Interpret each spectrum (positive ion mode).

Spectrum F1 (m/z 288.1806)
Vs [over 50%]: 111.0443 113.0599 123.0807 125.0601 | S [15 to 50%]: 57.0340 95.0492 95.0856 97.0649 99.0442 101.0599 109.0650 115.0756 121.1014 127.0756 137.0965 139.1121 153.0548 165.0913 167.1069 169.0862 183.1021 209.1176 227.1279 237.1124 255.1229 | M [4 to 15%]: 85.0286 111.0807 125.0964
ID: C14H26NO5+; most likely C14H22O5 as [M+NH4]+. No structure assigned. Eluted at 2.6 min.
Peak assignments: m/z 57.0340 C3H5O+; m/z 85.0286 C4H5O2+; m/z 95.0492 C6H7O+ loss of C8H19NO4; m/z 95.0856 C7H11+ loss of C7H15NO5; m/z 97.0649 C6H9O+ loss of C8H17NO4; m/z 99.0442 C5H7O2+ loss of C9H19NO3; m/z 101.0599 C5H9O2+ loss of C9H17NO3; m/z 109.0650 C7H9O+ loss of C7H17NO4; m/z 111.0443 C6H7O2+ loss of C8H19NO3; m/z 111.0807 C7H11O+ loss of C7H15NO4; m/z 113.0599 C6H9O2+ loss of C8H17NO3; m/z 115.0756 C6H11O2+ loss of C8H15NO3; m/z 125.0601 C7H9O2+ loss of C7H17NO3; m/z 125.0964 C8H13O+ loss of C6H13NO4; m/z 127.0756 C7H11O2+ loss of C7H15NO3; m/z 137.0965 C9H13O+ loss of C5H13NO4; m/z 139.1121 C9H15O+ loss of C5H11NO4; m/z 153.0548 C8H9O3+ loss of C6H17NO2; m/z 167.1069 C10H15O2+ loss of C4H11NO3; m/z 169.0862 C9H13O3+ loss of C5H13NO2; m/z 183.1021 C10H15O3+ loss of C4H11NO2; m/z 209.1176 C12H17O3+ loss of C2H9NO2; m/z 227.1279 C12H19O4+ loss of C2H7NO

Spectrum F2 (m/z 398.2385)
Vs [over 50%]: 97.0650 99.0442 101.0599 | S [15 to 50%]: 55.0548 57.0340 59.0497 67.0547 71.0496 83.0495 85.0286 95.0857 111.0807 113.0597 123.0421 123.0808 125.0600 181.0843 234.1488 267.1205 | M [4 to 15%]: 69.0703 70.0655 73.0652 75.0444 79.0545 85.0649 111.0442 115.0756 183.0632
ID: Best ion formula, uncertain: C17H36NO9+. Eluted at 2.7 min.
Peak assignments: m/z 55.0548 C4H7+; m/z 57.0340 C3H5O+; m/z 59.0497 C3H7O+; m/z 67.0547 C5H7+; m/z 69.0703 C5H9+; m/z 71.0496 C4H7O+; m/z 73.0652 C4H9O+; m/z 75.0444 C3H7O2+; m/z 79.0545 C6H7+; m/z 83.0495 C5H7O+; m/z 85.0286 C4H5O2+; m/z 85.0649 C5H9O+; m/z 95.0857 C7H11+; m/z 97.0650 C6H9O+; m/z 99.0442 C5H7O2+; m/z 101.0599 C5H9O2+; m/z 111.0442 C6H7O2+; m/z 111.0807 C7H11O+; m/z 113.0597 C6H9O2+; m/z 115.0756 C6H11O2+; m/z 125.0600 C7H9O2+; m/z 234.1488 C14H20NO2+ loss of C3H16O7

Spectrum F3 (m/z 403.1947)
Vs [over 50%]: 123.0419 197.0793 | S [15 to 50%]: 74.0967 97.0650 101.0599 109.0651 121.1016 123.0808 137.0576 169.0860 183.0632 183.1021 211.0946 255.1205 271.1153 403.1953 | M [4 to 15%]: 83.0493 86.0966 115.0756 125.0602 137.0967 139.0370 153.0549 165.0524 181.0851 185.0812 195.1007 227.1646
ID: Small ions: 153.0549 C8H9O3+, 137.0967 C9H13O+, 125.0602 C7H9O2+, 115.0756 C6H11O2+, 109.0651 C7H9O+, 101.0599 C5H9O2+, 97.0650 C6H9O+, 86.0966 C5H12N+, 83.0493 C5H7O+, 74.0967 C4H12N+. Eluted at 2.7 min.

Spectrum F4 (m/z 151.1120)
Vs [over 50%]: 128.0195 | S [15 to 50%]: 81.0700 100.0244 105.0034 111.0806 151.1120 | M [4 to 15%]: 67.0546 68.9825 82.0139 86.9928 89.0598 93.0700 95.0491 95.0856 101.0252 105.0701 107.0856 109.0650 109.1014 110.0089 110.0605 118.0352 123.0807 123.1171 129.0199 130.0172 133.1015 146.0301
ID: The ion is C10H15O+. Some main peaks are unassigned, so the spectrum may be mixed. Eluted at 2.7 min.

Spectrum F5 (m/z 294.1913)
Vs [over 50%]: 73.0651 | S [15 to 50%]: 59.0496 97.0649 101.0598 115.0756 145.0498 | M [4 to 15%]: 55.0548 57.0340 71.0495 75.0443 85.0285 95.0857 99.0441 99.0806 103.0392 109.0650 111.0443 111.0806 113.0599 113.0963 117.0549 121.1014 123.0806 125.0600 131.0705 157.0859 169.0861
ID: C13H28NO6+; most likely C13H24O6 as [M+NH4]+. No structure assigned. Eluted at 2.7 min.
Peak assignments: m/z 55.0548 C4H7+; m/z 57.0340 C3H5O+; m/z 59.0496 C3H7O+; m/z 71.0495 C4H7O+; m/z 73.0651 C4H9O+; m/z 75.0443 C3H7O2+; m/z 85.0285 C4H5O2+; m/z 95.0857 C7H11+ loss of C6H17NO6; m/z 97.0649 C6H9O+ loss of C7H19NO5; m/z 99.0441 C5H7O2+ loss of C8H21NO4; m/z 99.0806 C6H11O+ loss of C7H17NO5; m/z 101.0598 C5H9O2+ loss of C8H19NO4; m/z 103.0392 C4H7O3+ loss of C9H21NO3; m/z 109.0650 C7H9O+ loss of C6H19NO5; m/z 111.0443 C6H7O2+ loss of C7H21NO4; m/z 111.0806 C7H11O+ loss of C6H17NO5; m/z 113.0599 C6H9O2+ loss of C7H19NO4; m/z 113.0963 C7H13O+ loss of C6H15NO5; m/z 115.0756 C6H11O2+ loss of C7H17NO4; m/z 117.0549 C5H9O3+ loss of C8H19NO3; m/z 125.0600 C7H9O2+ loss of C6H19NO4; m/z 131.0705 C6H11O3+ loss of C7H17NO3; m/z 145.0498 C6H9O4+ loss of C7H19NO2; m/z 157.0859 C8H13O3+ loss of C5H15NO3

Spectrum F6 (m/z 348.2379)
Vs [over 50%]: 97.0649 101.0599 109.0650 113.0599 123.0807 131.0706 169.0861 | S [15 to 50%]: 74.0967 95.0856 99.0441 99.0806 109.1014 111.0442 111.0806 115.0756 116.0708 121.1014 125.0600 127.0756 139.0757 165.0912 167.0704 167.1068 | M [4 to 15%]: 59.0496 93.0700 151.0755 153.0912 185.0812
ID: Best ion formula, uncertain: C17H34NO6+. Eluted at 2.7 min.
Peak assignments: m/z 59.0496 C3H7O+; m/z 93.0700 C7H9+; m/z 95.0856 C7H11+; m/z 97.0649 C6H9O+; m/z 99.0441 C5H7O2+; m/z 99.0806 C6H11O+; m/z 101.0599 C5H9O2+; m/z 109.0650 C7H9O+; m/z 109.1014 C8H13+; m/z 111.0442 C6H7O2+; m/z 111.0806 C7H11O+; m/z 113.0599 C6H9O2+; m/z 115.0756 C6H11O2+; m/z 125.0600 C7H9O2+; m/z 127.0756 C7H11O2+; m/z 131.0706 C6H11O3+; m/z 139.0757 C8H11O2+; m/z 151.0755 C9H11O2+ loss of C8H23NO4; m/z 153.0912 C9H13O2+ loss of C8H21NO4; m/z 165.0912 C10H13O2+ loss of C7H21NO4; m/z 167.0704 C9H11O3+ loss of C8H23NO3; m/z 167.1068 C10H15O2+ loss of C7H19NO4; m/z 169.0861 C9H13O3+ loss of C8H21NO3; m/z 185.0812 C9H13O4+ loss of C8H21NO2

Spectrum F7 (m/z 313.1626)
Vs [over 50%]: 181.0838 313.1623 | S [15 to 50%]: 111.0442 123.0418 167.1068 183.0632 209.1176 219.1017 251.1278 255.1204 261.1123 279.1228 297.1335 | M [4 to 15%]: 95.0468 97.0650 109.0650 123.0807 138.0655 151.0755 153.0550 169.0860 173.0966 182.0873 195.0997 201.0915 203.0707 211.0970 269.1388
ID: Best ion formula, uncertain: C14H26NaO6+. Eluted at 2.8 min.
Peak assignments: m/z 95.0468 C4H8NaO+; m/z 97.0650 C6H9O+; m/z 109.0650 C7H9O+; m/z 111.0442 C6H7O2+; m/z 123.0418 C5H8NaO2+ loss of C9H18O4; m/z 151.0755 C9H11O2+ loss of C5H15NaO4; m/z 153.0550 C8H9O3+ loss of C6H17NaO3; m/z 167.1068 C10H15O2+ loss of C4H11NaO4; m/z 169.0860 C9H13O3+ loss of C5H13NaO3; m/z 173.0966 C12H13O+ loss of C2H13NaO5; m/z 181.0838 C8H14NaO3+ loss of C6H12O3; m/z 183.0632 C7H12NaO4+ loss of C7H14O2; m/z 195.0997 C9H16NaO3+ loss of C5H10O3; m/z 209.1176 C12H17O3+ loss of C2H9NaO3; m/z 211.0970 C11H15O4+ loss of C3H11NaO2; m/z 255.1204 C11H20NaO5+ loss of C3H6O; m/z 313.1623 precursor

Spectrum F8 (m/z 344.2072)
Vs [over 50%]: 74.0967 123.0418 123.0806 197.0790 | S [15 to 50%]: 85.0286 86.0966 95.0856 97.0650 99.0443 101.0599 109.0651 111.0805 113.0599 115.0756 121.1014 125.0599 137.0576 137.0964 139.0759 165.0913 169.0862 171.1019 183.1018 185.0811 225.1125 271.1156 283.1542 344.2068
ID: Best ion formula, uncertain: C17H30NO6+. This scan alone may not settle the call. Eluted at 2.8 min.
Peak assignments: m/z 74.0967 C4H12N+; m/z 85.0286 C4H5O2+; m/z 86.0966 C5H12N+; m/z 95.0856 C7H11+; m/z 97.0650 C6H9O+; m/z 99.0443 C5H7O2+; m/z 101.0599 C5H9O2+; m/z 109.0651 C7H9O+; m/z 111.0805 C7H11O+; m/z 113.0599 C6H9O2+; m/z 115.0756 C6H11O2+; m/z 125.0599 C7H9O2+; m/z 137.0964 C9H13O+; m/z 139.0759 C8H11O2+; m/z 165.0913 C10H13O2+ loss of C7H17NO4; m/z 169.0862 C9H13O3+ loss of C8H17NO3; m/z 171.1019 C9H15O3+ loss of C8H15NO3; m/z 183.1018 C10H15O3+ loss of C7H15NO3; m/z 185.0811 C9H13O4+ loss of C8H17NO2; m/z 225.1125 C12H17O4+ loss of C5H13NO2; m/z 283.1542 C15H23O5+ loss of C2H7NO; m/z 344.2068 precursor

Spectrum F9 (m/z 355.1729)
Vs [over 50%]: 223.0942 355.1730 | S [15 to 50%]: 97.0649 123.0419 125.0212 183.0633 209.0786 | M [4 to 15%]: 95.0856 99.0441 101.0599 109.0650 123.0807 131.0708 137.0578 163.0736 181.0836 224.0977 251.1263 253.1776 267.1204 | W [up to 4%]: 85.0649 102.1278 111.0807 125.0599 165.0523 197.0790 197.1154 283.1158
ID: C16H28NaO7+; most likely C16H28O7 as [M+Na]+. No structure assigned. Eluted at 2.8 min.
Peak assignments: m/z 85.0649 C5H9O+; m/z 95.0856 C7H11+; m/z 97.0649 C6H9O+; m/z 99.0441 C5H7O2+; m/z 101.0599 C5H9O2+; m/z 109.0650 C7H9O+; m/z 111.0807 C7H11O+; m/z 123.0419 C5H8NaO2+; m/z 125.0212 C4H6NaO3+; m/z 125.0599 C7H9O2+; m/z 131.0708 C6H11O3+; m/z 137.0578 C6H10NaO2+; m/z 163.0736 C8H12NaO2+ loss of C8H16O5; m/z 165.0523 C7H10NaO3+ loss of C9H18O4; m/z 181.0836 C8H14NaO3+ loss of C8H14O4; m/z 183.0633 C7H12NaO4+ loss of C9H16O3; m/z 197.0790 C8H14NaO4+ loss of C8H14O3; m/z 197.1154 C9H18NaO3+ loss of C7H10O4; m/z 209.0786 C9H14NaO4+ loss of C7H14O3; m/z 223.0942 C10H16NaO4+ loss of C6H12O3; m/z 251.1263 C12H20NaO4+ loss of C4H8O3; m/z 253.1776 C13H26NaO3+ loss of C3H2O4; m/z 267.1204 C12H20NaO5+ loss of C4H8O2; m/z 283.1158 C12H20NaO6+ loss of C4H8O; m/z 355.1730 precursor

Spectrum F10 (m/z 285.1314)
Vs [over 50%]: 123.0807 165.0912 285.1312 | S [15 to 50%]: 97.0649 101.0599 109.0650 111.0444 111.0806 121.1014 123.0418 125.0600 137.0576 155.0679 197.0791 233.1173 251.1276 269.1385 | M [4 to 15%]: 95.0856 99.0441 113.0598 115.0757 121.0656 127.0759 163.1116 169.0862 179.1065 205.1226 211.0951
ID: Best ion formula, uncertain: C12H22NaO6+. This scan alone may not settle the call. Eluted at 2.8 min.
Peak assignments: m/z 95.0856 C7H11+ loss of C5H11NaO6; m/z 97.0649 C6H9O+ loss of C6H13NaO5; m/z 99.0441 C5H7O2+ loss of C7H15NaO4; m/z 101.0599 C5H9O2+ loss of C7H13NaO4; m/z 109.0650 C7H9O+ loss of C5H13NaO5; m/z 111.0444 C6H7O2+ loss of C6H15NaO4; m/z 111.0806 C7H11O+ loss of C5H11NaO5; m/z 113.0598 C6H9O2+ loss of C6H13NaO4; m/z 115.0757 C6H11O2+ loss of C6H11NaO4; m/z 121.0656 C8H9O+ loss of C4H13NaO5; m/z 123.0418 C5H8NaO2+ loss of C7H14O4; m/z 125.0600 C7H9O2+ loss of C5H13NaO4; m/z 127.0759 C7H11O2+ loss of C5H11NaO4; m/z 137.0576 C6H10NaO2+ loss of C6H12O4; m/z 155.0679 C6H12NaO3+ loss of C6H10O3; m/z 163.1116 C11H15O+ loss of CH7NaO5; m/z 165.0912 C10H13O2+ loss of C2H9NaO4; m/z 169.0862 C9H13O3+ loss of C3H9NaO3; m/z 179.1065 C11H15O2+ loss of CH7NaO4; m/z 197.0791 C8H14NaO4+ loss of C4H8O2; m/z 211.0951 C9H16NaO4+ loss of C3H6O2; m/z 285.1312 precursor

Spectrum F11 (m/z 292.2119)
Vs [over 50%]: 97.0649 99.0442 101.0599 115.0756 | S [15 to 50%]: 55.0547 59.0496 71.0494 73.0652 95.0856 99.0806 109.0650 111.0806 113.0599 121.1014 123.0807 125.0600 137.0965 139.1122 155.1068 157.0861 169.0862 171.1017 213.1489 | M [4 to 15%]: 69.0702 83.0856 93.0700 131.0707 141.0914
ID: C14H30NO5+; most likely C14H26O5 as [M+NH4]+. No structure assigned. Eluted at 2.8 min.
Peak assignments: m/z 55.0547 C4H7+; m/z 59.0496 C3H7O+; m/z 69.0702 C5H9+; m/z 71.0494 C4H7O+; m/z 73.0652 C4H9O+; m/z 83.0856 C6H11+; m/z 93.0700 C7H9+ loss of C7H21NO5; m/z 95.0856 C7H11+ loss of C7H19NO5; m/z 97.0649 C6H9O+ loss of C8H21NO4; m/z 99.0442 C5H7O2+ loss of C9H23NO3; m/z 99.0806 C6H11O+ loss of C8H19NO4; m/z 101.0599 C5H9O2+ loss of C9H21NO3; m/z 109.0650 C7H9O+ loss of C7H21NO4; m/z 111.0806 C7H11O+ loss of C7H19NO4; m/z 113.0599 C6H9O2+ loss of C8H21NO3; m/z 115.0756 C6H11O2+ loss of C8H19NO3; m/z 125.0600 C7H9O2+ loss of C7H21NO3; m/z 131.0707 C6H11O3+ loss of C8H19NO2; m/z 137.0965 C9H13O+ loss of C5H17NO4; m/z 139.1122 C9H15O+ loss of C5H15NO4; m/z 141.0914 C8H13O2+ loss of C6H17NO3; m/z 155.1068 C9H15O2+ loss of C5H15NO3; m/z 157.0861 C8H13O3+ loss of C6H17NO2; m/z 213.1489 C12H21O3+ loss of C2H9NO2

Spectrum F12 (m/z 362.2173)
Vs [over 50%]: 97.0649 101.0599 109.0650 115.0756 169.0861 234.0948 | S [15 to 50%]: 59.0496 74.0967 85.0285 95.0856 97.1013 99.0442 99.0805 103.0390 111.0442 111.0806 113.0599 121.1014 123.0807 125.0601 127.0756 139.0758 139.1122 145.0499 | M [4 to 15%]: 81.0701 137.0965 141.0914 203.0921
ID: C17H32NO7+; most likely C17H28O7 as [M+NH4]+. No structure assigned. Eluted at 2.8 min.
Peak assignments: m/z 59.0496 C3H7O+; m/z 81.0701 C6H9+; m/z 85.0285 C4H5O2+; m/z 95.0856 C7H11+; m/z 97.0649 C6H9O+; m/z 97.1013 C7H13+; m/z 99.0442 C5H7O2+; m/z 99.0805 C6H11O+; m/z 101.0599 C5H9O2+; m/z 103.0390 C4H7O3+; m/z 109.0650 C7H9O+; m/z 111.0442 C6H7O2+; m/z 111.0806 C7H11O+; m/z 113.0599 C6H9O2+; m/z 115.0756 C6H11O2+; m/z 125.0601 C7H9O2+; m/z 127.0756 C7H11O2+; m/z 137.0965 C9H13O+; m/z 139.0758 C8H11O2+; m/z 139.1122 C9H15O+; m/z 141.0914 C8H13O2+; m/z 145.0499 C6H9O4+; m/z 169.0861 C9H13O3+ loss of C8H19NO4; m/z 203.0921 C9H15O5+ loss of C8H17NO2

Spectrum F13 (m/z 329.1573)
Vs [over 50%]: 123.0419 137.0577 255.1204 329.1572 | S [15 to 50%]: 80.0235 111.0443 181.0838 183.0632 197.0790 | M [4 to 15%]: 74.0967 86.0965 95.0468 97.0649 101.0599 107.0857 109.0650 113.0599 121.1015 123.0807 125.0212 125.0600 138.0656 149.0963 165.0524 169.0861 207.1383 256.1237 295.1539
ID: C14H26NaO7+; most likely C14H26O7 as [M+Na]+. No structure assigned. Eluted at 2.9 min.
Peak assignments: m/z 95.0468 C4H8NaO+; m/z 97.0649 C6H9O+; m/z 101.0599 C5H9O2+; m/z 107.0857 C8H11+; m/z 109.0650 C7H9O+; m/z 111.0443 C6H7O2+; m/z 113.0599 C6H9O2+; m/z 123.0419 C5H8NaO2+; m/z 125.0212 C4H6NaO3+; m/z 125.0600 C7H9O2+; m/z 137.0577 C6H10NaO2+ loss of C8H16O5; m/z 149.0963 C10H13O+ loss of C4H13NaO6; m/z 165.0524 C7H10NaO3+ loss of C7H16O4; m/z 169.0861 C9H13O3+ loss of C5H13NaO4; m/z 181.0838 C8H14NaO3+ loss of C6H12O4; m/z 183.0632 C7H12NaO4+ loss of C7H14O3; m/z 197.0790 C8H14NaO4+ loss of C6H12O3; m/z 207.1383 C13H19O2+ loss of CH7NaO5; m/z 255.1204 C11H20NaO5+ loss of C3H6O2; m/z 329.1572 precursor

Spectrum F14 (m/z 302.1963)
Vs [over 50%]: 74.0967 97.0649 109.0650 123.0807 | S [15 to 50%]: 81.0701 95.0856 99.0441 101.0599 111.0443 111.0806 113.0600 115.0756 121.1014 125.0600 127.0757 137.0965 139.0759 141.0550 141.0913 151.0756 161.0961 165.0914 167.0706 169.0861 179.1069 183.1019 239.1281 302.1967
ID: The ion is C15H28NO5+. This scan alone may not settle the call. Eluted at 2.9 min.
Peak assignments: m/z 81.0701 C6H9+; m/z 95.0856 C7H11+; m/z 97.0649 C6H9O+; m/z 99.0441 C5H7O2+; m/z 101.0599 C5H9O2+; m/z 109.0650 C7H9O+ loss of C8H19NO4; m/z 111.0443 C6H7O2+ loss of C9H21NO3; m/z 111.0806 C7H11O+ loss of C8H17NO4; m/z 113.0600 C6H9O2+ loss of C9H19NO3; m/z 115.0756 C6H11O2+ loss of C9H17NO3; m/z 125.0600 C7H9O2+ loss of C8H19NO3; m/z 127.0757 C7H11O2+ loss of C8H17NO3; m/z 137.0965 C9H13O+ loss of C6H15NO4; m/z 139.0759 C8H11O2+ loss of C7H17NO3; m/z 141.0550 C7H9O3+ loss of C8H19NO2; m/z 141.0913 C8H13O2+ loss of C7H15NO3; m/z 151.0756 C9H11O2+ loss of C6H17NO3; m/z 161.0961 C11H13O+ loss of C4H15NO4; m/z 165.0914 C10H13O2+ loss of C5H15NO3; m/z 169.0861 C9H13O3+ loss of C6H15NO2; m/z 183.1019 C10H15O3+ loss of C5H13NO2; m/z 239.1281 C13H19O4+ loss of C2H9NO; m/z 302.1967 precursor

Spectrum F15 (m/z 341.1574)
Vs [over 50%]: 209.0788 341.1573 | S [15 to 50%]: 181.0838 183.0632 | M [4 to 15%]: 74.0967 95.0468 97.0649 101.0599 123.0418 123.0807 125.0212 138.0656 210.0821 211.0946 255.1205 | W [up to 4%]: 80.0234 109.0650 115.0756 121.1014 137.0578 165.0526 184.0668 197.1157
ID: C15H26NaO7+; most likely C15H26O7 as [M+Na]+. No structure assigned. Eluted at 2.9 min.
Peak assignments: m/z 95.0468 C4H8NaO+; m/z 97.0649 C6H9O+; m/z 101.0599 C5H9O2+; m/z 109.0650 C7H9O+; m/z 115.0756 C6H11O2+; m/z 123.0418 C5H8NaO2+; m/z 125.0212 C4H6NaO3+; m/z 137.0578 C6H10NaO2+; m/z 165.0526 C7H10NaO3+ loss of C8H16O4; m/z 181.0838 C8H14NaO3+ loss of C7H12O4; m/z 183.0632 C7H12NaO4+ loss of C8H14O3; m/z 197.1157 C9H18NaO3+ loss of C6H8O4; m/z 209.0788 C9H14NaO4+ loss of C6H12O3; m/z 211.0946 C9H16NaO4+ loss of C6H10O3; m/z 255.1205 C11H20NaO5+ loss of C4H6O2; m/z 341.1573 precursor

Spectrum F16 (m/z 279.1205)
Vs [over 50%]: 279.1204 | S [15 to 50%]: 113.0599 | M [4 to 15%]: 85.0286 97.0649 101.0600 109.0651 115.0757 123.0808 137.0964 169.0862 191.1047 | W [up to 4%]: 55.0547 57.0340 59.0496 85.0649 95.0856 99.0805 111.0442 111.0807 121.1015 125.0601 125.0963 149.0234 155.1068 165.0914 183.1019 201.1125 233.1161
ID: Best ion formula, uncertain: C13H20NaO5+. Eluted at 2.9 min.
Peak assignments: m/z 55.0547 C4H7+; m/z 57.0340 C3H5O+; m/z 59.0496 C3H7O+; m/z 85.0286 C4H5O2+ loss of C9H15NaO3; m/z 85.0649 C5H9O+ loss of C8H11NaO4; m/z 95.0856 C7H11+ loss of C6H9NaO5; m/z 97.0649 C6H9O+ loss of C7H11NaO4; m/z 99.0805 C6H11O+ loss of C7H9NaO4; m/z 101.0600 C5H9O2+ loss of C8H11NaO3; m/z 109.0651 C7H9O+ loss of C6H11NaO4; m/z 111.0442 C6H7O2+ loss of C7H13NaO3; m/z 111.0807 C7H11O+ loss of C6H9NaO4; m/z 113.0599 C6H9O2+ loss of C7H11NaO3; m/z 115.0757 C6H11O2+ loss of C7H9NaO3; m/z 125.0601 C7H9O2+ loss of C6H11NaO3; m/z 125.0963 C8H13O+ loss of C5H7NaO4; m/z 137.0964 C9H13O+ loss of C4H7NaO4; m/z 149.0234 C8H5O3+ loss of C5H15NaO2; m/z 155.1068 C9H15O2+ loss of C4H5NaO3; m/z 165.0914 C10H13O2+ loss of C3H7NaO3; m/z 169.0862 C9H13O3+ loss of C4H7NaO2; m/z 183.1019 C10H15O3+ loss of C3H5NaO2; m/z 191.1047 C10H16NaO2+ loss of C3H4O3; m/z 201.1125 C10H17O4+ loss of C3H3NaO; m/z 233.1161 C12H18NaO3+ loss of CH2O2; m/z 279.1204 precursor

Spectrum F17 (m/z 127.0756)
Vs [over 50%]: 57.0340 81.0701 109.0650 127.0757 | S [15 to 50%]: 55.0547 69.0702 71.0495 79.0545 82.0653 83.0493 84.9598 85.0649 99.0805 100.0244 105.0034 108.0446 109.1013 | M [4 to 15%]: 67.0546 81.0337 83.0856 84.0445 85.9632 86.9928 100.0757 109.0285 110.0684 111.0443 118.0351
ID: C7H11O2+; most likely C7H10O2 as [M+H]+. No structure assigned. Eluted at 2.9 min.
Peak assignments: m/z 55.0547 C4H7+ loss of C3H4O2; m/z 57.0340 C3H5O+ loss of C4H6O; m/z 67.0546 C5H7+ loss of C2H4O2; m/z 69.0702 C5H9+ loss of C2H2O2; m/z 71.0495 C4H7O+ loss of C3H4O; m/z 79.0545 C6H7+ loss of CH4O2; m/z 81.0337 C5H5O+ loss of C2H6O; m/z 81.0701 C6H9+ loss of CH2O2; m/z 83.0493 C5H7O+ loss of C2H4O; m/z 83.0856 C6H11+ loss of CO2; m/z 85.0649 C5H9O+ loss of C2H2O; m/z 99.0805 C6H11O+ loss of CO; m/z 109.0650 C7H9O+ loss of H2O; m/z 111.0443 C6H7O2+ loss of CH4; m/z 127.0757 precursor

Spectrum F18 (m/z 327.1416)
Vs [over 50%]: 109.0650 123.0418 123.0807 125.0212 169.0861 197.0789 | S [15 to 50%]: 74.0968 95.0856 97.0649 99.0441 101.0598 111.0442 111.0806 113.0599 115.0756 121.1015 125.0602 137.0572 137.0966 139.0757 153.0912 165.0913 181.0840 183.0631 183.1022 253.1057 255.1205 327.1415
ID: Best ion formula, uncertain: C14H24NaO7+. The call may need more than this one scan. Eluted at 2.9 min.
Peak assignments: m/z 95.0856 C7H11+; m/z 97.0649 C6H9O+; m/z 99.0441 C5H7O2+; m/z 101.0598 C5H9O2+; m/z 109.0650 C7H9O+; m/z 111.0442 C6H7O2+; m/z 111.0806 C7H11O+; m/z 113.0599 C6H9O2+; m/z 115.0756 C6H11O2+; m/z 123.0418 C5H8NaO2+; m/z 125.0212 C4H6NaO3+; m/z 125.0602 C7H9O2+; m/z 137.0572 C6H10NaO2+ loss of C8H14O5; m/z 137.0966 C9H13O+ loss of C5H11NaO6; m/z 139.0757 C8H11O2+ loss of C6H13NaO5; m/z 153.0912 C9H13O2+ loss of C5H11NaO5; m/z 165.0913 C10H13O2+ loss of C4H11NaO5; m/z 169.0861 C9H13O3+ loss of C5H11NaO4; m/z 181.0840 C8H14NaO3+ loss of C6H10O4; m/z 183.0631 C7H12NaO4+ loss of C7H12O3; m/z 183.1022 C10H15O3+ loss of C4H9NaO4; m/z 197.0789 C8H14NaO4+ loss of C6H10O3; m/z 253.1057 C11H18NaO5+ loss of C3H6O2; m/z 255.1205 C11H20NaO5+ loss of C3H4O2; m/z 327.1415 precursor

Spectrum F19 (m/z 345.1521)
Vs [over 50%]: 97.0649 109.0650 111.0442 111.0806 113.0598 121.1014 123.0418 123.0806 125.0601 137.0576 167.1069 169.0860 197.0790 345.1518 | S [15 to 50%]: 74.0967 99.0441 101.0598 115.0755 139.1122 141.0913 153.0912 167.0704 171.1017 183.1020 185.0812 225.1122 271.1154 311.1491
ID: Small ions: 141.0913 C8H13O2+, 139.1122 C9H15O+, 125.0601 C7H9O2+, 115.0755 C6H11O2+, 113.0598 C6H9O2+, 111.0806 C7H11O+, 111.0442 C6H7O2+, 109.0650 C7H9O+, 101.0598 C5H9O2+, 99.0441 C5H7O2+, 97.0649 C6H9O+, 74.0967 C4H12N+. Eluted at 3.0 min.

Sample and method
Species: Mus musculus
Mass spectrometer: Q Exactive
Study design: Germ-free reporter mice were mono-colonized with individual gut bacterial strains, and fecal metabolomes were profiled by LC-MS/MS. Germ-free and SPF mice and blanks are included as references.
Run details: treatment: mono-colonized with Clostridium scindens; material: feces
Study: Mono-Colonized GF Reporter Mice
Tags: Germ-free, Mouse
